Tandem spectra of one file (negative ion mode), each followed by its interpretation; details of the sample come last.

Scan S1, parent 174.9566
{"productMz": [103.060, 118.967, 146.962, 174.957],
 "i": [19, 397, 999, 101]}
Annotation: Likely inorganic or metal-containing ion. Retention 30.0 min. Collision energy 37.

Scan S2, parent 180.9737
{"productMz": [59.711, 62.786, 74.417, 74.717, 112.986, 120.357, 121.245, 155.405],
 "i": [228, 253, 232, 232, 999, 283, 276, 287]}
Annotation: Best ion formula, uncertain: C3HF3NaO4-. This ion alone may not settle the call. Much of the strong signal is not assigned to this ion. Retention 30.0 min. Collision energy 37.

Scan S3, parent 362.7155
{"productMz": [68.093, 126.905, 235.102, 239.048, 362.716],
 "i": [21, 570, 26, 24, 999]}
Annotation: Likely inorganic or metal-containing ion. Retention 30.0 min. Collision energy 37.

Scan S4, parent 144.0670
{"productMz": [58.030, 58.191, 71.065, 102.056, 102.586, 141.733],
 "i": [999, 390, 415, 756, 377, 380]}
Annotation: Likely formula C6H11NO3 ([M-H]-, ion C6H10NO3-). Likely class: Carboxylic acids and derivatives. Retention 30.0 min. Collision energy 37.
Possible structures for C6H11NO3 [M-H]- (probability): 4-acetamidobutanoate, CC(=O)NCCCC(=O)O, p=0.17 | 2-acetamidobutanoic acid, CCC(NC(C)=O)C(=O)O, p=0.05 | other, p=0.78
Fragment ions: 102.056 = C4H8NO2- (loss of C2H2O) | 58.030 = C2H4NO- (loss of C4H6O2)

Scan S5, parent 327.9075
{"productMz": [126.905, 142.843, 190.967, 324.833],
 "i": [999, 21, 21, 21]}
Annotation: Likely inorganic or metal-containing ion. Retention 30.0 min. Collision energy 37.

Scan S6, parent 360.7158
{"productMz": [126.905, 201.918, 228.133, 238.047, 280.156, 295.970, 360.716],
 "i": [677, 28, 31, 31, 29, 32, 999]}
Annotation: Likely inorganic or metal-containing ion. Retention 30.1 min. Collision energy 37.

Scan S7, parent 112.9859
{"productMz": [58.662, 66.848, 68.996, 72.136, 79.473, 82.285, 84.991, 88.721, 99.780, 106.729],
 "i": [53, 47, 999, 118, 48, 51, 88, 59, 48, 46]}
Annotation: Tentatively Trifluoroacetic acid, O=C(O)C(F)(F)F or a related isomer (C2HF3O2, [M-H]-). Retention 30.1 min. Collision energy 37.
Possible structures for C2HF3O2 [M-H]- (probability): Trifluoroacetic acid, O=C(O)C(F)(F)F, p=0.48 | other, p=0.52
Fragment ions: 84.991 = CF3O- (loss of CO) | 68.996 = CF3- (loss of CO2)

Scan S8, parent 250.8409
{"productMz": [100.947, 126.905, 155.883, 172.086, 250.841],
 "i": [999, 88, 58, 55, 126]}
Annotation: Likely inorganic or metal-containing ion. Retention 30.1 min. Collision energy 37.

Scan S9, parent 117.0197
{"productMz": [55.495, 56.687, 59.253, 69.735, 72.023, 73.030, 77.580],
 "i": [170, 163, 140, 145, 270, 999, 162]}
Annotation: Ion formula C4H5O4-; adduct and structure open. A better scan would help confirm this. Retention 30.1 min. Collision energy 37.

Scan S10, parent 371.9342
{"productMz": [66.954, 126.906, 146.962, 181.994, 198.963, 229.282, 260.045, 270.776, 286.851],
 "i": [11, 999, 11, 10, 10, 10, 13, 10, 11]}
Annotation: Likely inorganic or metal-containing ion. A better scan would help confirm this. Retention 30.1 min. Collision energy 37.

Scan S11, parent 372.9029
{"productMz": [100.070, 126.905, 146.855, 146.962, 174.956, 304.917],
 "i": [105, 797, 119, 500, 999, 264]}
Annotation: Likely inorganic or metal-containing ion. The spectrum may be mixed. Retention 30.1 min. Collision energy 37.

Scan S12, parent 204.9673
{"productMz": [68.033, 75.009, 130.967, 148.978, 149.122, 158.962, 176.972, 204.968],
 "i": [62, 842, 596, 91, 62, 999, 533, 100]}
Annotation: Likely inorganic or metal-containing ion. Retention 30.1 min. Collision energy 37.

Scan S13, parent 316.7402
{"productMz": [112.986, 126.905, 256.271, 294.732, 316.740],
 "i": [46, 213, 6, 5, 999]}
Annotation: Likely inorganic or metal-containing ion. Retention 30.2 min. Collision energy 37.

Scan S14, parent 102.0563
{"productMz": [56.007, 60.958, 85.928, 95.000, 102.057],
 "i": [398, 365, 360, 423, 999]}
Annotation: Ion formula C4H8NO2-; adduct and structure open. Much of the strong signal is not assigned to this ion. Retention 30.2 min. Collision energy 37.

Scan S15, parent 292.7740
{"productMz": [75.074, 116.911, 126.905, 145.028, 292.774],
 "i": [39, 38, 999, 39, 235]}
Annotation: Likely inorganic or metal-containing ion. Retention 30.2 min. Collision energy 37.

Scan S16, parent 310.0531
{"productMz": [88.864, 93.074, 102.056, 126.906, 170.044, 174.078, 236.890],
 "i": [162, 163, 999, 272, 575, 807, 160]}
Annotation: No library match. Formula candidates: C8H12N3O10-, score 0.12. Retention 30.2 min. Collision energy 37.

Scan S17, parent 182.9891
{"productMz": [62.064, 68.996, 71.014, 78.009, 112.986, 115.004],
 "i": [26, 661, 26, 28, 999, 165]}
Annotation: Best ion formula, uncertain: C3HF6O2-. Retention 30.2 min. Collision energy 37.
Fragment ions: 112.986 = C2F3O2- (loss of CHF3) | 68.996 = CF3-

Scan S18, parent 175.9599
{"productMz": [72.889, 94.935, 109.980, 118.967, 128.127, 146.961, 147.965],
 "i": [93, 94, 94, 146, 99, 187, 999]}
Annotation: Likely inorganic or metal-containing ion. Retention 30.2 min. Collision energy 37.

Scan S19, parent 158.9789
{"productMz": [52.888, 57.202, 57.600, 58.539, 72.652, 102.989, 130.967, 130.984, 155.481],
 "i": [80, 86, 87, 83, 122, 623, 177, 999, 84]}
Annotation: Likely magnesium adduct ion: MgC3H3O6-. A better scan would help confirm this. Retention 30.2 min. Collision energy 37.

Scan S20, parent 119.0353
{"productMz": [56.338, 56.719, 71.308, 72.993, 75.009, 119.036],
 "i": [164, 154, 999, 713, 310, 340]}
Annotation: Ion formula C4H7O4-; adduct and structure open. Retention 30.3 min. Collision energy 37.

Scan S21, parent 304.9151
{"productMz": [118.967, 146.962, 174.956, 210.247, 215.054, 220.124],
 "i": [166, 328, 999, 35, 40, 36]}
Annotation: Likely inorganic or metal-containing ion. A better scan would help confirm this. Retention 30.3 min. Collision energy 37.

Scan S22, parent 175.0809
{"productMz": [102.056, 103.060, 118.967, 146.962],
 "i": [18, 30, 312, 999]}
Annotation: Likely inorganic or metal-containing ion. The spectrum may be mixed. Retention 30.3 min. Collision energy 37.

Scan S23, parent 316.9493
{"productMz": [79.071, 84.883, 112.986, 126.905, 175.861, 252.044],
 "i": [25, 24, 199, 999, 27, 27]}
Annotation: Likely inorganic or metal-containing ion. The spectrum may be mixed. Retention 30.3 min. Collision energy 37.

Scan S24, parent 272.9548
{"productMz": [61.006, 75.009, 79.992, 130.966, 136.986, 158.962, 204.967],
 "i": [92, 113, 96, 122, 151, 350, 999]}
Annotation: Likely inorganic or metal-containing ion. Retention 30.3 min. Collision energy 37.

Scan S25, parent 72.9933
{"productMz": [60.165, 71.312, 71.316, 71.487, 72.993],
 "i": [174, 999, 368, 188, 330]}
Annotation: Ion formula C2HO3-; adduct and structure open. Possibly formed in the source. Much of the strong signal is not assigned to this ion. Retention 30.3 min. Collision energy 37.

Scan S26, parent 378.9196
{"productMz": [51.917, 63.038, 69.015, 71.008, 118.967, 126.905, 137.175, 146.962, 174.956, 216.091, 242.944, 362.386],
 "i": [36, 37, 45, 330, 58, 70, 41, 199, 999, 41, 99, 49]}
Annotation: Likely inorganic or metal-containing ion. Retention 30.3 min. Collision energy 37.

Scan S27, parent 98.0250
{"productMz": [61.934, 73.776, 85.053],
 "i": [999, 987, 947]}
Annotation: Best ion formula, uncertain: C4H4NO2-. This ion alone may not settle the call. Much of the strong signal is not assigned to this ion. Retention 30.3 min. Collision energy 37.

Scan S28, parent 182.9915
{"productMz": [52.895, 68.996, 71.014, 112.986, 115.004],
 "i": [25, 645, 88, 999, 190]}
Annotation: Best ion formula, uncertain: C5H2F3O4-. Retention 30.3 min. Collision energy 37.
Fragment ions: 112.986 = C2F3O2- (loss of C3H2O2) | 68.996 = CF3-

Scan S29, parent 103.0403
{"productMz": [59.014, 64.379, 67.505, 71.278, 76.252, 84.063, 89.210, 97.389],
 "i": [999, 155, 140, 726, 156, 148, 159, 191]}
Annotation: Ion formula C4H7O3-; adduct and structure open. A better scan would help confirm this. Much of the strong signal is not assigned to this ion. Retention 30.3 min. Collision energy 37.

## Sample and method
Source: Mus musculus
Mass spectrometer: Thermo Q Exactive Plus Orbitrap
Sample: time: 60 min after glutamine; genotype: wild type; treatment: 5 mM glutamine resupply after glutamine-free medium; material: primary hepatocytes; chromatography: Other; HILICpak VT50 2D column (150 mm x 2.0 mm, 5 µm particle size, Shodex, Japan)
Dataset: GLS2KO vs WT mouse hepatocytes
